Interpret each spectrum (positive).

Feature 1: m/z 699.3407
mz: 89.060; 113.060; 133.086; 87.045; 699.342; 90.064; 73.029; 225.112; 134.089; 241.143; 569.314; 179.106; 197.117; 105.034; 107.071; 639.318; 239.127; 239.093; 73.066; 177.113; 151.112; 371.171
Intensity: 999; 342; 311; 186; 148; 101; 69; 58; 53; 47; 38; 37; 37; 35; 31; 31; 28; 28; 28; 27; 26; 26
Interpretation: Fragments with one fitting formula: 89.060 C4H9O2+, 87.045 C4H7O2+, 73.029 C3H5O2+. Often a marker: 89.060 (polyethylene glycol unit); isomers are possible. Tentative formulas, best first: C31H55O17+, score 0.40; C38H51O12+, score 0.08. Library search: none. RT 5.1 min.

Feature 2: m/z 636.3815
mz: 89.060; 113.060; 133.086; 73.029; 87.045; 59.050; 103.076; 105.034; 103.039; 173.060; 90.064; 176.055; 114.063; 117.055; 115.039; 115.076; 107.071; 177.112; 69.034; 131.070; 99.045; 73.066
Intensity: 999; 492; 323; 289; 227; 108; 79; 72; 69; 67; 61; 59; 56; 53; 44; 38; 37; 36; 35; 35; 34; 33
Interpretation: Fragments with one fitting formula: 117.055 C5H9O3+, 89.060 C4H9O2+, 87.045 C4H7O2+, 73.029 C3H5O2+, 59.050 C3H7O+. Often a marker: 89.060 (polyethylene glycol unit); isomers are possible. No confident formula. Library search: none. RT 5.1 min.

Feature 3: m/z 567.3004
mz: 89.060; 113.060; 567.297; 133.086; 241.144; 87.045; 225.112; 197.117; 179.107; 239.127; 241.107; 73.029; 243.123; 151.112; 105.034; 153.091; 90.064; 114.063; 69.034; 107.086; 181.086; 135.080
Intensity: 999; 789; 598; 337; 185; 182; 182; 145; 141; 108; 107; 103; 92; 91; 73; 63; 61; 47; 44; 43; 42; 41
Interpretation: Fragments with one fitting formula: 89.060 C4H9O2+, 87.045 C4H7O2+, 73.029 C3H5O2+. Often a marker: 89.060 (polyethylene glycol unit); isomers are possible. Tentative formulas, best first: C26H47O13+, score 0.27. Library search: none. RT 5.1 min.

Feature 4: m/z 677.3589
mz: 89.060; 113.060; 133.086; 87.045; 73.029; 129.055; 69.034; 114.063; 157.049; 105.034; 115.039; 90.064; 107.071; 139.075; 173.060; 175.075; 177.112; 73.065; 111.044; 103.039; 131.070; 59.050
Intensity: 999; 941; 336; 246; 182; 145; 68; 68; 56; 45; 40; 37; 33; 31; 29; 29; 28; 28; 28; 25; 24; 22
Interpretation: Fragments with one fitting formula: 89.060 C4H9O2+, 87.045 C4H7O2+, 73.029 C3H5O2+. Often a marker: 89.060 (polyethylene glycol unit); isomers are possible. Tentative formulas, best first: C29H57O17+, score 0.10. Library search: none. RT 5.1 min.

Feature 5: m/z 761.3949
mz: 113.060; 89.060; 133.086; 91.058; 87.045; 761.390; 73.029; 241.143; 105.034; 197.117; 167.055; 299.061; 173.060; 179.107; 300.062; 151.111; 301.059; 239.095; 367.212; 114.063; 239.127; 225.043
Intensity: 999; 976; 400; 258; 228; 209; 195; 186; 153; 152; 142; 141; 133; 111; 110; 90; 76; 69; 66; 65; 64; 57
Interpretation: [M+K]+ of C32H66O17; best candidate, uncertain: HO-PEG16-OH, OCCOCCOCCOCCOCCOCCOCCOCCOCCOCCOCCOCCOCCOCCOCCOCCO. This ion alone may not settle the call. Estimated probability 0.50. RT 5.1 min.

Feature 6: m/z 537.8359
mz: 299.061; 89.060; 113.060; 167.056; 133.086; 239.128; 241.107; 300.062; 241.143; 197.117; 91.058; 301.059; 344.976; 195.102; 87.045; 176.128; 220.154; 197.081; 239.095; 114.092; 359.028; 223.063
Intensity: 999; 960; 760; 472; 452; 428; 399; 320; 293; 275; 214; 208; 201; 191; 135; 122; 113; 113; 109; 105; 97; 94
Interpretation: Fragments with one fitting formula: 89.060 C4H9O2+, 87.045 C4H7O2+. Often a marker: 89.060 (polyethylene glycol unit); isomers are possible. No confident formula. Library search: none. RT 5.1 min.

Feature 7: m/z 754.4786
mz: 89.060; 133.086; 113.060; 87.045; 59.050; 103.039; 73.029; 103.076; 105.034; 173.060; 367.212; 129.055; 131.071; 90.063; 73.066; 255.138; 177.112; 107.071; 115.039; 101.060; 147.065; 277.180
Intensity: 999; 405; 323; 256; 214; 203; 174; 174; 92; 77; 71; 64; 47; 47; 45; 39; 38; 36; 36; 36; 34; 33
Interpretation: Tentatively COCCOCCOCCOCCOCCOCCOCCOCCOCCOCCOCCOCCOCCOCCOCCOCCO or a related isomer (C33H68O17, [M+NH4]+). Estimated probability 0.50. RT 5.2 min.
Chance of each structure for C33H68O17 [M+NH4]+: 0.16 COCCOCCOCCOCCOCCOCCOCCOCCOCCOCCOCCOCCOCCOCCOCCOCCO | 0.84 something else

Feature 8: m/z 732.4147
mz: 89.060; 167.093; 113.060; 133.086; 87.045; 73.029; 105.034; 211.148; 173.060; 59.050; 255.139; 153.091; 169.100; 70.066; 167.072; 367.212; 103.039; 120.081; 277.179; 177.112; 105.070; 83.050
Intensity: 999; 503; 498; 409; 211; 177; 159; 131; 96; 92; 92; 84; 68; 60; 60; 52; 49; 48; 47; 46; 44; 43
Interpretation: Fragments with one fitting formula: 89.060 C4H9O2+, 87.045 C4H7O2+, 73.029 C3H5O2+, 70.066 C4H8N+, 59.050 C3H7O+. Often a marker: 89.060 (polyethylene glycol unit); isomers are possible. Tentative formulas, best first: C36H62NO14+, score 0.13. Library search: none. RT 5.2 min.

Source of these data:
Organism or sample type: Theonella swinhoei
MS platform: Q Exactive
Sample metadata: strain: yellow chemotype
Dataset: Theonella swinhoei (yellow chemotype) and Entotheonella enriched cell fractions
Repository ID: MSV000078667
